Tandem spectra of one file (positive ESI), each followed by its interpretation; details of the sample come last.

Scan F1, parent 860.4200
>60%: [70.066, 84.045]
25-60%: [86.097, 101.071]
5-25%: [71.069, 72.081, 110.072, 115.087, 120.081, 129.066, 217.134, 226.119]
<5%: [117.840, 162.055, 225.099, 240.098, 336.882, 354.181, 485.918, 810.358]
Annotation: Low-mass fragments fit 129.066 C5H9N2O2+, 120.081 C8H10N+, 115.087 C5H11N2O+, 110.072 C5H8N3+, 101.071 C4H9N2O+, 86.097 C5H12N+, 84.045 C4H6NO+, 72.081 C4H10N+, 70.066 C4H8N+. Often a marker: 120.081 (phenylalanine immonium), 86.097 (leucine or isoleucine immonium), 84.045 (glutamate or glutamine fragment); isomers are possible. RT = 3.6 min

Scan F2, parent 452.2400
>60%: [104.107 [C5H14NO+], 184.074 [C5H15NO4P+]]
25-60%: [86.097 [C5H12N+]]
5-25%: [70.066 [C4H8N+], 147.045 [C9H7O2+], 307.164, 452.242 [precursor]]
<5%: [60.081, 75.093, 84.044, 84.081, 125.000, 407.033, 449.132]
Annotation: C20H39NO8P+; most likely C20H38NO8P as [M+H]+. No structure assigned. RT = 3.6 min

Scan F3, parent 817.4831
>60%: [70.066 [C4H8N+], 86.097 [C5H12N+], 217.134 [C13H17N2O+]]
25-60%: [147.077 [C5H11N2O3+], 199.181 [C11H23N2O+], 227.176 [C12H23N2O2+], 234.109 [C8H16N3O5+], 245.129 [C14H17N2O2+], 478.230 [C22H32N5O7+]]
5-25%: [60.045 [C2H6NO+], 84.044 [C4H6NO+], 101.071 [C4H9N2O+], 115.087 [C5H11N2O+], 120.081 [C8H10N+], 130.050 [C5H8NO3+], 183.150 [C10H19N2O+], 199.072, 211.145 [C11H19N2O2+], 217.083, 314.150 [C17H20N3O3+], 332.162]
<5%: [72.081 [C4H10N+], 105.066, 129.066, 129.103, 216.099, 226.119, 235.109, 240.099, 246.131, 358.212, 381.180, 460.216, 479.230, 591.317, 710.185]
Annotation: Ion formula probably C40H65N8O10+. RT = 3.6 min

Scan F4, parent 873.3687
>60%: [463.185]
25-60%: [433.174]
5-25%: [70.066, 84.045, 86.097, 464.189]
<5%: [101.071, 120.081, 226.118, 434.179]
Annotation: Low-mass fragments fit 86.097 C5H12N+, 84.045 C4H6NO+, 70.066 C4H8N+. Often a marker: 70.066 (proline immonium); isomers are possible. RT = 3.7 min

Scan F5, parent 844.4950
>60%: [433.174]
25-60%: [70.066 [C4H8N+], 434.178]
5-25%: [84.045 [C4H6NO+], 86.097 [C5H12N+], 101.071 [C4H9N2O+], 120.081 [C8H10N+], 217.134 [C13H17N2O+], 245.129 [C14H17N2O2+]]
<5%: [72.081, 87.100, 129.102, 136.076, 162.056, 192.786, 197.212, 226.119, 290.195, 339.166, 359.174, 377.180, 398.363, 598.318, 618.323]
Annotation: C41H66N9O10+; most likely C41H65N9O10 as [M+H]+. No structure assigned. This scan alone may not settle the call. RT = 3.7 min

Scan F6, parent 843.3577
>60%: [433.174]
5-25%: [70.066 [C4H8N+], 84.045 [C4H6NO+], 86.097 [C5H12N+], 101.071 [C4H9N2O+], 434.176]
<5%: [72.081, 120.081]
Annotation: Ion formula probably C46H52N4NaO10+. RT = 3.7 min

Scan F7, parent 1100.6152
>60%: [70.066 [C4H8N+]]
25-60%: [84.045 [C4H6NO+], 86.097 [C5H12N+], 226.119 [C10H16N3O3+]]
5-25%: [101.071 [C4H9N2O+], 115.087 [C5H11N2O+], 120.081 [C8H10N+], 129.066 [C5H9N2O2+], 146.093 [C5H12N3O2+], 217.134 [C13H17N2O+], 239.115 [C10H15N4O3+], 240.099, 245.129 [C14H17N2O2+]]
<5%: [56.930, 120.937, 128.082 [C5H10N3O+], 139.111, 166.124, 175.040, 198.124 [C9H16N3O2+], 220.278, 708.993, 822.451, 961.771]
Annotation: Ion formula probably C56H82N11O12+. This ion alone may not settle the call. RT = 3.7 min

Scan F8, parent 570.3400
>60%: [104.107 [C5H14NO+], 184.074 [C5H15NO4P+]]
25-60%: [86.097 [C5H12N+]]
5-25%: [60.081 [C3H10N+], 70.066 [C4H8N+], 72.081 [C4H10N+]]
<5%: [74.060, 76.069, 84.045 [C4H6NO+], 84.081, 102.072, 104.035, 118.877, 120.081, 125.000, 140.890, 223.237, 264.023, 278.227, 281.818, 552.332]
Annotation: Tentatively the lipid LPC 18:1;O3 (C26H52NO10P, [M+H]+). RT = 3.7 min

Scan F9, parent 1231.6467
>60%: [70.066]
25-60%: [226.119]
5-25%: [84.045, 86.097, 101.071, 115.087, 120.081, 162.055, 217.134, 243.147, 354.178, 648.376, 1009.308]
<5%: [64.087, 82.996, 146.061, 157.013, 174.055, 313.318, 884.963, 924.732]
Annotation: Low-mass fragments fit 120.081 C8H10N+, 115.087 C5H11N2O+, 101.071 C4H9N2O+, 86.097 C5H12N+, 84.045 C4H6NO+, 70.066 C4H8N+. Often a marker: 120.081 (phenylalanine immonium), 86.097 (leucine or isoleucine immonium), 84.045 (glutamate or glutamine fragment); isomers are possible. RT = 3.8 min

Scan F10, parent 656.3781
>60%: [70.066 [C4H8N+], 169.098 [C8H13N2O2+], 300.192 [C14H26N3O4+]]
25-60%: [86.097 [C5H12N+], 141.103 [C7H13N2O+]]
5-25%: [72.081 [C4H10N+], 84.081 [C5H10N+], 110.071 [C5H8N3+], 120.081 [C8H10N+], 130.066 [C9H8N+], 136.076 [C8H10NO+], 203.140 [C9H19N2O3+], 244.109 [C13H14N3O2+], 301.197]
<5%: [60.045, 74.060, 84.045, 102.055, 116.071, 129.103, 132.102, 134.081, 157.134, 159.092, 227.082]
Annotation: Ion formula probably C33H50N7O7+. RT = 3.8 min

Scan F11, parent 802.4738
>60%: [70.066 [C4H8N+], 489.271]
25-60%: [86.097 [C5H12N+], 136.076 [C8H10NO+], 233.129 [C13H17N2O2+]]
5-25%: [72.081 [C4H10N+], 84.045 [C4H6NO+], 84.081 [C5H10N+], 98.060 [C5H8NO+], 126.055 [C6H8NO2+], 173.129 [C8H17N2O2+], 183.149 [C10H19N2O+], 201.124 [C9H17N2O3+], 226.120 [C10H16N3O3+], 261.124 [C14H17N2O3+], 295.167, 392.219]
<5%: [71.069, 101.071, 110.072, 115.087, 120.081, 129.102, 159.093, 167.119, 195.113 [C10H15N2O2+], 275.266, 279.132, 296.197, 376.187, 489.338, 490.275, 662.555, 766.313, 783.426]
Annotation: Ion formula probably C40H64N7O10+. RT = 3.8 min

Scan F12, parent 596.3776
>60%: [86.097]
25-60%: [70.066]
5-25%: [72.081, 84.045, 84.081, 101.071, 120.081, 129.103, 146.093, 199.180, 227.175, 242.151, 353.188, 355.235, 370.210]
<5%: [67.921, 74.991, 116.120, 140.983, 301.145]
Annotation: Low-mass fragments fit 129.103 C6H13N2O+, 120.081 C8H10N+, 101.071 C4H9N2O+, 86.097 C5H12N+, 84.081 C5H10N+, 84.045 C4H6NO+, 72.081 C4H10N+, 70.066 C4H8N+. Often a marker: 86.097 (leucine or isoleucine immonium), 84.045 (glutamate or glutamine fragment), 70.066 (proline immonium); isomers are possible. RT = 3.9 min

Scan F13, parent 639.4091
>60%: [70.066 [C4H8N+], 86.097 [C5H12N+]]
25-60%: [183.150 [C10H19N2O+], 211.145 [C11H19N2O2+]]
5-25%: [72.081 [C4H10N+], 84.045 [C4H6NO+], 84.081 [C5H10N+], 94.870, 110.072 [C5H8N3+], 129.102 [C6H13N2O+], 202.055, 298.177 [C14H24N3O4+], 312.157, 342.242, 389.713]
<5%: [173.132]
Annotation: C31H55N6O8+; most likely C31H54N6O8 as [M+H]+. No structure assigned. RT = 3.9 min

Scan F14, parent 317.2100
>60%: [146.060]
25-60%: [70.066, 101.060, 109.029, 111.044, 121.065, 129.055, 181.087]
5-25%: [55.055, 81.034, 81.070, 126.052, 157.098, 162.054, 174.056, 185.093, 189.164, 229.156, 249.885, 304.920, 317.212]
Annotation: Low-mass fragments fit 129.055 C6H9O3+, 111.044 C6H7O2+, 109.029 C6H5O2+, 81.070 C6H9+, 81.034 C5H5O+, 70.066 C4H8N+, 55.055 C4H7+. Often a marker: 70.066 (proline immonium); isomers are possible. RT = 3.9 min

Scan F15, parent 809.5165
>60%: [70.066 [C4H8N+], 86.097 [C5H12N+]]
25-60%: [84.045 [C4H6NO+], 183.149 [C10H19N2O+], 211.144 [C11H19N2O2+], 229.155 [C11H21N2O3+], 298.176 [C14H24N3O4+]]
5-25%: [72.081 [C4H10N+], 84.081 [C5H10N+], 101.071 [C4H9N2O+], 110.072 [C5H8N3+], 120.081 [C8H10N+], 143.119 [C7H15N2O+], 171.113 [C8H15N2O2+], 177.055 [C10H9O3+], 185.092 [C8H13N2O3+], 226.120 [C10H16N3O3+], 280.166 [C14H22N3O3+], 316.188, 355.198, 526.322, 581.374 [C26H53N4O10+]]
<5%: [71.069, 102.055, 115.087 [C5H11N2O+], 129.103 [C6H13N2O+], 130.051 [C5H8NO3+], 136.075, 147.076, 155.083, 157.098 [C7H13N2O2+], 207.066, 212.101, 240.099, 265.154 [C14H21N2O3+]]
Annotation: [M+H]+ of C39H68N8O10; a weak lead is CCC(C)C(NC(=O)C(N)CO)C(=O)NC(C(=O)N1CCCC1C(=O)NCC(=O)NC(CC(C)C)C(=O)N1CCCC1C(=O)NC(CC(C)C)C(=O)O)C(C)CC or something close to it. RT = 3.9 min

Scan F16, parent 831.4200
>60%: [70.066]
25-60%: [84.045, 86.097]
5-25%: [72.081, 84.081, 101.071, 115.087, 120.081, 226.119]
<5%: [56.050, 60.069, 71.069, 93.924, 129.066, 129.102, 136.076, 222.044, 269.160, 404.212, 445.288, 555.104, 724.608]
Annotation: Low-mass fragments fit 120.081 C8H10N+, 115.087 C5H11N2O+, 101.071 C4H9N2O+, 86.097 C5H12N+, 84.081 C5H10N+, 84.045 C4H6NO+, 72.081 C4H10N+, 70.066 C4H8N+. Often a marker: 120.081 (phenylalanine immonium), 86.097 (leucine or isoleucine immonium), 84.045 (glutamate or glutamine fragment); isomers are possible. RT = 4.0 min

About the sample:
Organism or sample type: Mus musculus
Mass spectrometer: Q Exactive
Preparation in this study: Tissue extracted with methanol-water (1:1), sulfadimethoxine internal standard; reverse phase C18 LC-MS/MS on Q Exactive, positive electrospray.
Extract: methanol-water (1:1)
Material: stomach
Method: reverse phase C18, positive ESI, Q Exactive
Data set: ABX 3D Mouse Plates 1-16
